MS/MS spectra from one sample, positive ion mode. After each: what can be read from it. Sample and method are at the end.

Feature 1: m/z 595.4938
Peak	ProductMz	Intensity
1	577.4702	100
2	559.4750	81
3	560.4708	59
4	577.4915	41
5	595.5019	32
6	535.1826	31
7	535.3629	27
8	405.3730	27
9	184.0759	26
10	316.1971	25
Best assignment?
Ion formula probably C36H67O6+. This scan alone may not settle the call. Eluted at 2.2 min.

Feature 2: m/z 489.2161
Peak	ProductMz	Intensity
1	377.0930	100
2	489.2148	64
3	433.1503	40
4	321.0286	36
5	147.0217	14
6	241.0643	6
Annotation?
Ion formula probably C23H39O7P2+. Another ion of the same compound would help confirm this. Eluted at 2.3 min.
Peaks:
147.0217 = C5H8O3P+
321.0286 = C11H15O7P2+ loss of C12H24
377.0930 = C15H23O7P2+ loss of C8H16
489.2148 = C23H39O7P2+ (precursor)

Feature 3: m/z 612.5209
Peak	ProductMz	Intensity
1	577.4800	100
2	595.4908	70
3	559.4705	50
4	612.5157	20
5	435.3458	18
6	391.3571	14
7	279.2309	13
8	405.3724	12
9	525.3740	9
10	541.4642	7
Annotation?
Likely formula C36H66O6 ([M+NH4]+, ion C36H70NO6+). Eluted at 2.3 min.
Peaks:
279.2309 = C18H31O2+
391.3571 = C26H47O2+
405.3724 = C27H49O2+
541.4642 = C36H61O3+ loss of H9NO3
559.4705 = C36H63O4+ loss of 2 H2O + NH3
577.4800 = C36H65O5+ loss of H2O + NH3
595.4908 = C36H67O6+ loss of NH3
612.5157 = C36H70NO6+ (precursor)

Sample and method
Sample: method: reversed phase LC-QTOF; run type: pooled QC
Study: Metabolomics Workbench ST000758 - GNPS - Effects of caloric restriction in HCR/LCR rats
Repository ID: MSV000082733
